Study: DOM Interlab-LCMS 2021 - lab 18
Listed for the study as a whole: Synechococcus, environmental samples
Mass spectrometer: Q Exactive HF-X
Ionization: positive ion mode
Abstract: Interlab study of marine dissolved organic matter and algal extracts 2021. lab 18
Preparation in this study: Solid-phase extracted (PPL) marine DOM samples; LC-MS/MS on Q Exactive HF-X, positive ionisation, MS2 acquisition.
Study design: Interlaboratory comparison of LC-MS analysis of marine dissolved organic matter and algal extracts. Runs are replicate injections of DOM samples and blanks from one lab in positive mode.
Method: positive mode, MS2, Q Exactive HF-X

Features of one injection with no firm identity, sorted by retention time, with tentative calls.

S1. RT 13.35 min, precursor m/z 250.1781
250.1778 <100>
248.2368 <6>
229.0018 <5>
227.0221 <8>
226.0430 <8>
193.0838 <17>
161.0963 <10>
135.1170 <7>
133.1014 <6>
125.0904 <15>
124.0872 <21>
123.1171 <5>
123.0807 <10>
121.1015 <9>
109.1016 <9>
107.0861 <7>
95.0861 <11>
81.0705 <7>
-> Ion formula C13H25NNaO2+; adduct and structure open. This ion alone may not settle the call.
Peak assignments: 81.0705 C6H9+ (C7H16NNaO2 lost); 95.0861 C7H11+ (C6H14NNaO2 lost); 107.0861 C8H11+ (C5H14NNaO2 lost); 109.1016 C8H13+ (C5H12NNaO2 lost); 121.1015 C9H13+ (C4H12NNaO2 lost); 123.0807 C8H11O+ (C5H14NNaO lost); 123.1171 C9H15+ (C4H10NNaO2 lost); 133.1014 C10H13+ (C3H12NNaO2 lost); 135.1170 C10H15+ (C3H10NNaO2 lost); 250.1778 precursor

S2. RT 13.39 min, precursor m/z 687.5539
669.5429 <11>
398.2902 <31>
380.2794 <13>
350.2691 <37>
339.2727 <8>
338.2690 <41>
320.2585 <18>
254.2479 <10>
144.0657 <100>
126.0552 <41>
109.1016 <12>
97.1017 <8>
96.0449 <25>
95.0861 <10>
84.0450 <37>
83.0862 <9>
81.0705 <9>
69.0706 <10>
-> C38H75N2O8+; most likely C38H74N2O8 as [M+H]+. No structure assigned.
Peak assignments: 69.0706 C5H9+; 81.0705 C6H9+; 83.0862 C6H11+; 84.0450 C4H6NO+; 95.0861 C7H11+; 96.0449 C5H6NO+; 97.1017 C7H13+; 109.1016 C8H13+; 126.0552 C6H8NO2+; 144.0657 C6H10NO3+; 254.2479 C16H32NO+; 320.2585 C20H34NO2+; 338.2690 C20H36NO3+; 350.2691 C21H36NO3+; 398.2902 C22H40NO5+; 669.5429 C38H73N2O7+ (H2O lost)
Candidates for C38H74N2O8 [M+H]+, with the chance of each: CC(C)CCCCCCCCCCC(O)CC(=O)NC1C(O)OC(CO)C(O)C1NC(=O)CC(O)CCCCCCCCCCC(C)C (in silico) (0.06); CCCCCCCCCCCCCC(O)CC(=O)NC1C(O)OC(CO)C(O)C1NC(=O)CC(O)CCCCCCCCCCCCC (in silico) (0.05); not listed (0.89)

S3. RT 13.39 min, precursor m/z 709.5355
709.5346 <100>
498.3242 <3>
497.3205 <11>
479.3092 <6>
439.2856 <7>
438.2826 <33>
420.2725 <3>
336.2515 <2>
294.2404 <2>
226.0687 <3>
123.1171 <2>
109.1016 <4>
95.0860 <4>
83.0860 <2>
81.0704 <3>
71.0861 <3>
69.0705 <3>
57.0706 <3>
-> C38H74N2NaO8+; most likely C38H74N2O8 as [M+Na]+. No structure assigned. This ion alone may not settle the call.
Peak assignments: 57.0706 C4H9+; 69.0705 C5H9+; 71.0861 C5H11+; 81.0704 C6H9+; 83.0860 C6H11+; 95.0860 C7H11+; 109.1016 C8H13+; 123.1171 C9H15+; 226.0687 C8H13NNaO5+; 294.2404 C16H33NNaO2+; 336.2515 C18H35NNaO3+; 420.2725 C22H39NNaO5+; 438.2826 C22H41NNaO6+; 479.3092 C24H44N2NaO6+; 497.3205 C24H46N2NaO7+; 709.5346 precursor

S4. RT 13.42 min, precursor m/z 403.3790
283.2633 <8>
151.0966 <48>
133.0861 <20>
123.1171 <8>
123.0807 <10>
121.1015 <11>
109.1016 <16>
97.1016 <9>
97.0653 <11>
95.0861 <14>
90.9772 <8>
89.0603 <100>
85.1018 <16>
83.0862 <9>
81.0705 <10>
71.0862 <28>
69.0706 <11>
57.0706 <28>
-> C24H51O4+; most likely C24H50O4 as [M+H]+. No structure assigned.
Peak assignments: 57.0706 C4H9+; 69.0706 C5H9+; 71.0862 C5H11+; 81.0705 C6H9+; 83.0862 C6H11+; 85.1018 C6H13+; 95.0861 C7H11+; 97.0653 C6H9O+; 97.1016 C7H13+; 109.1016 C8H13+; 121.1015 C9H13+; 123.0807 C8H11O+; 123.1171 C9H15+; 151.0966 C6H15O4+
Candidates for C24H50O4 [M+H]+, with the chance of each: 2-[2-(2-octadecoxyethoxy)ethoxy]ethanol, CCCCCCCCCCCCCCCCCCOCCOCCOCCO (0.38); 2-[2-(2-octadecan-9-yloxyethoxy)ethoxy]ethanol, CCCCCCCCCC(CCCCCCCC)OCCOCCOCCO (0.09); 2-(2-methoxy-3-octadecoxypropoxy)ethanol, CCCCCCCCCCCCCCCCCCOCC(COCCO)OC (0.07); 1-[2-[2-(2-octoxyethoxy)ethoxy]ethoxy]decane, CCCCCCCCCCOCCOCCOCCOCCCCCCCC (0.03); not listed (0.43)

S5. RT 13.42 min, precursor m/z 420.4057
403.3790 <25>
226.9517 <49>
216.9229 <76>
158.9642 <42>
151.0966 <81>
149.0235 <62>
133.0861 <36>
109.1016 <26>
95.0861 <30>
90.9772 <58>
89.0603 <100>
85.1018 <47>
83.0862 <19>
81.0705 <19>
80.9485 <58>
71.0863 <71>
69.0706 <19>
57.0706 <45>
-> C24H54NO4+; most likely C24H50O4 as [M+NH4]+. No structure assigned.
Peak assignments: 57.0706 C4H9+; 69.0706 C5H9+; 71.0863 C5H11+; 81.0705 C6H9+; 83.0862 C6H11+; 85.1018 C6H13+; 95.0861 C7H11+; 109.1016 C8H13+; 151.0966 C6H15O4+; 403.3790 C24H51O4+ (NH3 lost)
Candidates for C24H50O4 [M+NH4]+, with the chance of each: 2-[2-(2-octadecoxyethoxy)ethoxy]ethanol, CCCCCCCCCCCCCCCCCCOCCOCCOCCO (0.18); CC(C)CCCCCCCCCCCCCCCOCCOCCOCCO (in silico) (0.03); not listed (0.79)

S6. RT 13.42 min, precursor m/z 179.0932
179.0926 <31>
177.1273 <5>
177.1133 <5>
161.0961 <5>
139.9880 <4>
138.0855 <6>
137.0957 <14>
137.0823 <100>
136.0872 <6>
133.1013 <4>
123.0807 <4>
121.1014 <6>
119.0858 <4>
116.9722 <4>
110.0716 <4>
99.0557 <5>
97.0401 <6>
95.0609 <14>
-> Ion formula probably C8H11N4O+.
Peak assignments: 95.0609 C5H7N2+ (C3H4N2O lost); 97.0401 C4H5N2O+ (C4H6N2 lost); 99.0557 C4H7N2O+ (C4H4N2 lost); 110.0716 C5H8N3+ (C3H3NO lost); 136.0872 C7H10N3+ (HNCO lost); 137.0823 C6H9N4+ (C2H2O lost); 137.0957 C7H11N3+•; 179.0926 precursor

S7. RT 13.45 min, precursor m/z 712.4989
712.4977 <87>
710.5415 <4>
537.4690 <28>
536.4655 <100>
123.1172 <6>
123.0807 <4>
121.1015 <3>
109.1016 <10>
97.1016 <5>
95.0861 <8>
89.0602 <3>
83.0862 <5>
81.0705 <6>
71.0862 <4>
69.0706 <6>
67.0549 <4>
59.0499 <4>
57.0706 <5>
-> C37H71NNaO10+; most likely C37H71NO10 as [M+Na]+. No structure assigned. Likely class: Sphingolipids. This ion alone may not settle the call.
Peak assignments: 57.0706 C4H9+; 69.0706 C5H9+; 71.0862 C5H11+; 81.0705 C6H9+; 83.0862 C6H11+; 95.0861 C7H11+; 97.1016 C7H13+; 109.1016 C8H13+; 123.1172 C9H15+; 536.4655 C31H63NNaO4+ (C6H8O6 lost); 712.4977 precursor

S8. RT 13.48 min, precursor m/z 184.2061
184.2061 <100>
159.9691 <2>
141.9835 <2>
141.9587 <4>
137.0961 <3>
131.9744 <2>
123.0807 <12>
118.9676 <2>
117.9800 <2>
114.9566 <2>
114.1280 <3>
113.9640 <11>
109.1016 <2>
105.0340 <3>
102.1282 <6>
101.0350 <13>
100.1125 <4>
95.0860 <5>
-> Ion formula probably C12H26N+.

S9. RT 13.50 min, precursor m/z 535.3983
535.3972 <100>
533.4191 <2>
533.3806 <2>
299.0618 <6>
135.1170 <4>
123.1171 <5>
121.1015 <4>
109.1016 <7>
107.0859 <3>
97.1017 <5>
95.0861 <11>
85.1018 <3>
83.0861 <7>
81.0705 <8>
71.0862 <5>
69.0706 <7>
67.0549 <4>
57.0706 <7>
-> Small ions: 135.1170 C10H15+, 123.1171 C9H15+, 121.1015 C9H13+, 109.1016 C8H13+, 107.0859 C8H11+, 97.1017 C7H13+, 95.0861 C7H11+, 85.1018 C6H13+, 83.0861 C6H11+, 81.0705 C6H9+, 71.0862 C5H11+, 69.0706 C5H9+, 67.0549 C5H7+, 57.0706 C4H9+. No confident formula. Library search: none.

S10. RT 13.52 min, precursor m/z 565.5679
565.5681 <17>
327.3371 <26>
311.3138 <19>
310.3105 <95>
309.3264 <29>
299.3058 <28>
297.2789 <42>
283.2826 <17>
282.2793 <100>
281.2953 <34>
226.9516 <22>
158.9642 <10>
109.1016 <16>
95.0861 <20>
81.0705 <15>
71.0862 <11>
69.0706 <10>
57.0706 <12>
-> Tentatively N-[2-(hexadecanoylamino)ethyl]octadecanamide, CCCCCCCCCCCCCCCCCC(=O)NCCNC(=O)CCCCCCCCCCCCCCC or a related isomer (C36H72N2O2, [M+H]+).
Peak assignments: 57.0706 C4H9+; 69.0706 C5H9+; 71.0862 C5H11+; 81.0705 C6H9+; 95.0861 C7H11+; 109.1016 C8H13+; 281.2953 C18H37N2+; 282.2793 C18H36NO+; 297.2789 C19H37O2+; 299.3058 C18H39N2O+; 309.3264 C20H41N2+; 310.3105 C20H40NO+; 327.3371 C20H43N2O+; 565.5681 precursor
Candidates for C36H72N2O2 [M+H]+, with the chance of each: N-[2-(hexadecanoylamino)ethyl]octadecanamide, CCCCCCCCCCCCCCCCCC(=O)NCCNC(=O)CCCCCCCCCCCCCCC (0.68); not listed (0.32)

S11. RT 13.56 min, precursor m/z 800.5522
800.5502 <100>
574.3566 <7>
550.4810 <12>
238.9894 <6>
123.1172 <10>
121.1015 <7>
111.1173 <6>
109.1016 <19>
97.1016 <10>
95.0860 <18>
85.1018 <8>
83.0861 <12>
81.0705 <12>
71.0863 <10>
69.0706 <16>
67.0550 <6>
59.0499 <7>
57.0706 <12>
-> Small ions: 123.1172 C9H15+, 121.1015 C9H13+, 111.1173 C8H15+, 109.1016 C8H13+, 97.1016 C7H13+, 95.0860 C7H11+, 85.1018 C6H13+, 83.0861 C6H11+, 81.0705 C6H9+, 71.0863 C5H11+, 69.0706 C5H9+, 67.0550 C5H7+, 59.0499 C3H7O+, 57.0706 C4H9+. No confident formula. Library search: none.

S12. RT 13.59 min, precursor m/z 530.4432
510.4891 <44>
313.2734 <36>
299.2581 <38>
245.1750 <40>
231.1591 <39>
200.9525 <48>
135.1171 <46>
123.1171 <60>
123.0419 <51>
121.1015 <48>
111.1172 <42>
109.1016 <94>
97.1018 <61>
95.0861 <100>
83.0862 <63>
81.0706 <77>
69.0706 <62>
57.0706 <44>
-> Ion formula probably C30H60NO6+.
Peak assignments: 57.0706 C4H9+; 69.0706 C5H9+; 81.0706 C6H9+; 83.0862 C6H11+; 95.0861 C7H11+; 97.1018 C7H13+; 109.1016 C8H13+; 111.1172 C8H15+; 121.1015 C9H13+; 123.1171 C9H15+; 135.1171 C10H15+; 231.1591 C12H23O4+; 245.1750 C13H25O4+; 299.2581 C18H35O3+; 313.2734 C19H37O3+

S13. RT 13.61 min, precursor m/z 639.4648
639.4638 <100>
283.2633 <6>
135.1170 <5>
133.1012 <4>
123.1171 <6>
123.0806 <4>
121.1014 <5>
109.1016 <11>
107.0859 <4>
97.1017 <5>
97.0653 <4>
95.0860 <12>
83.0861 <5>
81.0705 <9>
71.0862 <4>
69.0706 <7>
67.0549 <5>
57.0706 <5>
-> Candidate ion formulas, none certain: C40H63O6+ (score 0.65, explains 100%). The first would be C40H62O6 as [M+H]+. If C40H63O6+: main product ions: 283.2633 C18H35O2+, 135.1170 C10H15+, 133.1012 C10H13+, 123.1171 C9H15+, 123.0806 C8H11O+, 121.1014 C9H13+, 109.1016 C8H13+, 107.0859 C8H11+, 97.1017 C7H13+, 97.0653 C6H9O+, 95.0860 C7H11+, 83.0861 C6H11+, 81.0705 C6H9+, 71.0862 C5H11+, 69.0706 C5H9+, 67.0549 C5H7+, 57.0706 C4H9+. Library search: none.

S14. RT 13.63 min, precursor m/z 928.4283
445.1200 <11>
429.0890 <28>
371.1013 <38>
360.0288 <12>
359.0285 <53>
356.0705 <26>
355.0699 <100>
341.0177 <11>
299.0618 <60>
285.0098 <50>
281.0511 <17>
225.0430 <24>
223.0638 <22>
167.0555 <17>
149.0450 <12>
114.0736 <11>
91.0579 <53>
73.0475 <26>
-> No confident formula. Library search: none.

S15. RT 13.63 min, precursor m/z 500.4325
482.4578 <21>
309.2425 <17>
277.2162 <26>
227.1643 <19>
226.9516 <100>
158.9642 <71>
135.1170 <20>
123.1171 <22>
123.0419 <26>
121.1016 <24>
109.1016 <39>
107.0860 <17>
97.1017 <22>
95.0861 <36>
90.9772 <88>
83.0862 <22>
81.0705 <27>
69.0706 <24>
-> Small ions: 135.1170 C10H15+, 123.1171 C9H15+, 121.1016 C9H13+, 109.1016 C8H13+, 107.0860 C8H11+, 97.1017 C7H13+, 95.0861 C7H11+, 83.0862 C6H11+, 81.0705 C6H9+, 69.0706 C5H9+. No confident formula. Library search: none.
